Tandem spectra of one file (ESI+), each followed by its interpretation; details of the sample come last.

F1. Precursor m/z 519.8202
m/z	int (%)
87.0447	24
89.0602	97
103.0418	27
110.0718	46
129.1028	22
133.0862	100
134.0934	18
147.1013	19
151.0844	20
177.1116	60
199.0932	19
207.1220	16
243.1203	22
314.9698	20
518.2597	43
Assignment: Low-mass fragments fit 133.0862 C6H13O3+, 129.1028 C6H13N2O+, 110.0718 C5H8N3+, 89.0602 C4H9O2+, 87.0447 C4H7O2+. Often a marker: 133.0862 (polyethylene glycol unit), 110.0718 (histidine immonium), 89.0602 (polyethylene glycol unit); isomers are possible. No formula scored well. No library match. RT = 4.7 min

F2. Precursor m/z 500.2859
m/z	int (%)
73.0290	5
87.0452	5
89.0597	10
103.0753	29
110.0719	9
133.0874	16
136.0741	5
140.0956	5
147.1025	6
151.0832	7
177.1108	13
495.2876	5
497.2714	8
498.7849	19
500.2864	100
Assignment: Low-mass fragments fit 147.1025 C7H15O3+, 110.0719 C5H8N3+, 103.0753 C5H11O2+, 89.0597 C4H9O2+, 73.0290 C3H5O2+. Often a marker: 110.0719 (histidine immonium), 89.0597 (polyethylene glycol unit); isomers are possible. No formula scored well. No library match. RT = 4.7 min

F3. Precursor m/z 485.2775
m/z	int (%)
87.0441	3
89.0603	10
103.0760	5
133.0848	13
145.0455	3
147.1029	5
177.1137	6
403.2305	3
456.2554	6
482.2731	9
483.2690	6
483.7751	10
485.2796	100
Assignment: Low-mass fragments fit 103.0760 C5H11O2+, 89.0603 C4H9O2+, 87.0441 C4H7O2+. Often a marker: 89.0603 (polyethylene glycol unit); isomers are possible. No formula scored well. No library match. RT = 4.7 min

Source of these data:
Organism or sample type: Homo sapiens
Mass spectrometer: maXis
Study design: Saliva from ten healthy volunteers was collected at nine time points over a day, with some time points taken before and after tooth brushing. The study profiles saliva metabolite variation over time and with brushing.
Time: time point 6
Material: saliva
Extract: methanol
Title: SEED - Saliva Metabolomics
Tags: SEED, Saliva
